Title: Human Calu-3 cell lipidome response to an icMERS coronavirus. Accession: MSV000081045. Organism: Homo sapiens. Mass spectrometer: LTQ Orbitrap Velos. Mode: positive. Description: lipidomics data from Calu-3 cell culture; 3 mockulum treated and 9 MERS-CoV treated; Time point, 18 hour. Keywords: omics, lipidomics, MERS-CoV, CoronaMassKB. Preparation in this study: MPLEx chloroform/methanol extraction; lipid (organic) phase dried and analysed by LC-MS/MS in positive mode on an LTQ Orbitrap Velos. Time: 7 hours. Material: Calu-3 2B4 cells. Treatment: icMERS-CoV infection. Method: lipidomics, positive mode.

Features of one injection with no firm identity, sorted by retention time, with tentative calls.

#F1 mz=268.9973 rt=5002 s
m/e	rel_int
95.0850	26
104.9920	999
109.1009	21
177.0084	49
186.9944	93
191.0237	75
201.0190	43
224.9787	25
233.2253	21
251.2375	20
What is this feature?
Reads as salt cluster ion (C6H9O6Na4+). (p = 0.97)

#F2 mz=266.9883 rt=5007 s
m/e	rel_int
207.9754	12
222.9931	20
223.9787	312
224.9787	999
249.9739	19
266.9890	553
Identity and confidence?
Reads as inorganic or metal-containing ion. (p = 0.80)

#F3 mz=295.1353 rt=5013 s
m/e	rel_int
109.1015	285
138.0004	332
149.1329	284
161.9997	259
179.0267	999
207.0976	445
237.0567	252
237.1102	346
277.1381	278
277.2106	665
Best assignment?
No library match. Formula: undetermined. By mass alone: 149.1329 C11H17+, 109.1015 C8H13+.

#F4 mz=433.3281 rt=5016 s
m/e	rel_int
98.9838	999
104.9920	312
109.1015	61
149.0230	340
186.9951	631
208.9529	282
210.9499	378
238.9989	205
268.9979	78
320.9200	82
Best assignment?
Best ion formula, uncertain: C27H45O4+. This scan alone may not settle the call. Some main peaks are unassigned, so the spectrum may be mixed.

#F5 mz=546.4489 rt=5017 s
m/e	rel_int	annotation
100.1117	999	C6H14N+
133.0856	243
135.8484	55
165.0907	66	C10H13O2+
177.1123	60
217.8965	59
291.2334	156
308.8245	59
490.4301	62
514.4402	58
What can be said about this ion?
Best ion formula, uncertain: C34H60NO4+. This scan alone may not settle the call. (p = 0.72)

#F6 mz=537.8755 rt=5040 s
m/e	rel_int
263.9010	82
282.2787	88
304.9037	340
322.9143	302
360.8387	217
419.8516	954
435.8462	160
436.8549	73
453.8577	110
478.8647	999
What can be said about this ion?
Reads as inorganic or metal-containing ion. (p = 0.80)

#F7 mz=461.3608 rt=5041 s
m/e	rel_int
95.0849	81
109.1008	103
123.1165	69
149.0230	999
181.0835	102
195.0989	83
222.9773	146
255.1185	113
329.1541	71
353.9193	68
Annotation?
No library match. Candidate ion formulas, none certain: C29H49O4+, score 0.38. By mass alone: 123.1165 C9H15+, 109.1008 C8H13+, 95.0849 C7H11+.

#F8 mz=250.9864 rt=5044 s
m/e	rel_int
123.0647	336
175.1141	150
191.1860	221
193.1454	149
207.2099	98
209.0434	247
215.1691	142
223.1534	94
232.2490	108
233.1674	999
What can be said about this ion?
Reads as inorganic or metal-containing ion. This scan alone may not settle the call. (p = 0.78)

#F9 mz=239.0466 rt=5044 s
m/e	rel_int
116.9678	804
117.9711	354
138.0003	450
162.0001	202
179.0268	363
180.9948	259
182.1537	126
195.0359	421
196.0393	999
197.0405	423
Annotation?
Reads as inorganic or metal-containing ion. This scan alone may not settle the call. (p = 0.78)

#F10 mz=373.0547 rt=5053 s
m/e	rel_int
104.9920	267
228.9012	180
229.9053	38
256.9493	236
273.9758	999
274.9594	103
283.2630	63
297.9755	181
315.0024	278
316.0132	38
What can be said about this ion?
Reads as inorganic or metal-containing ion. (p = 0.80)

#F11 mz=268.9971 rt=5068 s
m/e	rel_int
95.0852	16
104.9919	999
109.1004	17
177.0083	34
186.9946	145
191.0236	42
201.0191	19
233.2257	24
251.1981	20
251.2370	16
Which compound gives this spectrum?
Reads as salt cluster ion (C6H9O6Na4+). (p = 0.97)

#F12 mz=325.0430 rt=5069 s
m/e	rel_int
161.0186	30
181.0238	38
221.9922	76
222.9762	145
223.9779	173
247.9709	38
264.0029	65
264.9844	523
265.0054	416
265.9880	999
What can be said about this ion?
Reads as calcium adduct ion (CaC16H15NO2S+). (p = 0.63)

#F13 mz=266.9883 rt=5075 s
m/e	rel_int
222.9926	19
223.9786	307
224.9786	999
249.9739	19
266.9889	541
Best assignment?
Reads as inorganic or metal-containing ion. (p = 0.80)

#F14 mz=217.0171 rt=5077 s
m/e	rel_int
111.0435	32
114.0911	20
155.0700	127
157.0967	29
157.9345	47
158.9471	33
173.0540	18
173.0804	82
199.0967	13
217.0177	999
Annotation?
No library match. Formula: undetermined.

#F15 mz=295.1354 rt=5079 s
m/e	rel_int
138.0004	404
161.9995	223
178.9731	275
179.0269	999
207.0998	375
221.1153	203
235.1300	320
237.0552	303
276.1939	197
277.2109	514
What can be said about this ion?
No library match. Formula: undetermined.

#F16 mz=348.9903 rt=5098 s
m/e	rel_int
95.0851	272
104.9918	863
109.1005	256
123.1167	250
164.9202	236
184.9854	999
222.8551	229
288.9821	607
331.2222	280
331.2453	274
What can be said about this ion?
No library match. Formula: undetermined. By mass alone: 123.1167 C9H15+, 109.1005 C8H13+, 95.0851 C7H11+.

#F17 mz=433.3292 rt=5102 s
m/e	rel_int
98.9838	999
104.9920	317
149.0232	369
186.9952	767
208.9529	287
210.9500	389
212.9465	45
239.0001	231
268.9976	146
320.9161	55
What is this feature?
Best ion formula, uncertain: C27H45O4+. This scan alone may not settle the call. Some main peaks are unassigned, so the spectrum may be mixed.

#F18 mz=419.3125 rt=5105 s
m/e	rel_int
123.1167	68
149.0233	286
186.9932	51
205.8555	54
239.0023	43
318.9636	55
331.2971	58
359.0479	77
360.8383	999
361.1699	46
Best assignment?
C26H43O4+; most likely C26H42O4 as [M+H]+. No structure assigned.

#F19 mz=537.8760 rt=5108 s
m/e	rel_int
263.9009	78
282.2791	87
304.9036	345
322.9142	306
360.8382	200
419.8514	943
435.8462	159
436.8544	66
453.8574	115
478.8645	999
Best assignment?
Reads as inorganic or metal-containing ion. (p = 0.80)

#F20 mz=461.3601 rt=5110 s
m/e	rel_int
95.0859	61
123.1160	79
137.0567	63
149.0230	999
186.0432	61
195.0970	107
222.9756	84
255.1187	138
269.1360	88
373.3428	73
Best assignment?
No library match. Candidate ion formulas, none certain: C29H49O4+, score 0.16. By mass alone: 95.0859 C7H11+.

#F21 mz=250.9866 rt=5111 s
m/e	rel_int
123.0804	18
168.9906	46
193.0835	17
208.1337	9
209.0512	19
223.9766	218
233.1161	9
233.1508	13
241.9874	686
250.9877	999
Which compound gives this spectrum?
Reads as inorganic or metal-containing ion. (p = 0.80)

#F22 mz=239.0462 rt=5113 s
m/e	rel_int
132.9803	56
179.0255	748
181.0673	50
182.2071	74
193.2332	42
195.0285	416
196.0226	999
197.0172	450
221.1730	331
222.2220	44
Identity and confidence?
Reads as inorganic or metal-containing ion. This scan alone may not settle the call. (p = 0.58)

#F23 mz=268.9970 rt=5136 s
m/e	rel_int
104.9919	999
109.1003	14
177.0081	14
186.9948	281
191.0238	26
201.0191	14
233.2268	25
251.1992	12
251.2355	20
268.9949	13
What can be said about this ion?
Reads as salt cluster ion (C6H9O6Na4+). (p = 0.97)

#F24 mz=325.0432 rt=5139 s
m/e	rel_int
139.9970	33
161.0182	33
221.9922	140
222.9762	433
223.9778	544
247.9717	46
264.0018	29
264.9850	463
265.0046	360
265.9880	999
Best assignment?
Reads as calcium adduct ion (CaC16H15NO2S+). (p = 0.63)

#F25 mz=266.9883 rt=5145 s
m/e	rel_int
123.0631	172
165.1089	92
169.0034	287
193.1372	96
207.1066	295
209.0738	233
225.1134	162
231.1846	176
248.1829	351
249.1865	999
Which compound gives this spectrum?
Reads as inorganic or metal-containing ion. This scan alone may not settle the call. (p = 0.78)

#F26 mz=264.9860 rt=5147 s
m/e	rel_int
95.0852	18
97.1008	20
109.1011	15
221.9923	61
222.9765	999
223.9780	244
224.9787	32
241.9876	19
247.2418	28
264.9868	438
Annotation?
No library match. Candidate ion formulas, none certain: C4H11O9P2+, score 0.10. Neutral losses: C2H2O to 222.9765.

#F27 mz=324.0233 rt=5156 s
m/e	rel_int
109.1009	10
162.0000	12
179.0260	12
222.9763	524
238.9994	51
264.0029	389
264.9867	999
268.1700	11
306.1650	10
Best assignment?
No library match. Candidate ion formulas, none certain: C8H16KNO8P+, score 0.44. Neutral losses: C2H4O2 to 264.0029.

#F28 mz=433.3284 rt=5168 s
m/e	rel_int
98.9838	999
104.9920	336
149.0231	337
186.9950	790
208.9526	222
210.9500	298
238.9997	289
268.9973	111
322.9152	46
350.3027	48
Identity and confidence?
Best ion formula, uncertain: C27H45O4+. This scan alone may not settle the call. Some main peaks are unassigned, so the spectrum may be mixed.

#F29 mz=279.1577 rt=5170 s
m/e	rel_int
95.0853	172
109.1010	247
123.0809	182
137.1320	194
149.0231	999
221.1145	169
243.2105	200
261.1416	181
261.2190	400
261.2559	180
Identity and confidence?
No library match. Formula: undetermined. By mass alone: 137.1320 C10H17+, 123.0809 C8H11O+, 109.1010 C8H13+, 95.0853 C7H11+.

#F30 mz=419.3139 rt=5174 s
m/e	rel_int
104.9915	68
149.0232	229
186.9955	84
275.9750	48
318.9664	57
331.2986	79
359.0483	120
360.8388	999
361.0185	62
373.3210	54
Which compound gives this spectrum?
Ion formula C26H43O4+; adduct and structure open. This scan alone may not settle the call.

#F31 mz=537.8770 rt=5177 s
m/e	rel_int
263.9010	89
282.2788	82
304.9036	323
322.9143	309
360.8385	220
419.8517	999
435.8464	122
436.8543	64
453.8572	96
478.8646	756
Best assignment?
Reads as inorganic or metal-containing ion. (p = 0.80)

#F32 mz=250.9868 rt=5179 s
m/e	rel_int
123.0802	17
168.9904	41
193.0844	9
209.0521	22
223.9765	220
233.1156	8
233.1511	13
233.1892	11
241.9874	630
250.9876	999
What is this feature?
Reads as inorganic or metal-containing ion. (p = 0.80)

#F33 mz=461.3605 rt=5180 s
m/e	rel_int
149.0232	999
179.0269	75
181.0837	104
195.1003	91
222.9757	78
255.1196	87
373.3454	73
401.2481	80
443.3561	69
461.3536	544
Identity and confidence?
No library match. Candidate ion formulas, none certain: C29H49O4+, score 0.38.

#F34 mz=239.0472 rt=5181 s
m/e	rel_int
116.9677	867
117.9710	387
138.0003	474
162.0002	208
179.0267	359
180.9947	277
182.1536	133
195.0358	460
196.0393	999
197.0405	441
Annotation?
Reads as inorganic or metal-containing ion. This scan alone may not settle the call. (p = 0.72)
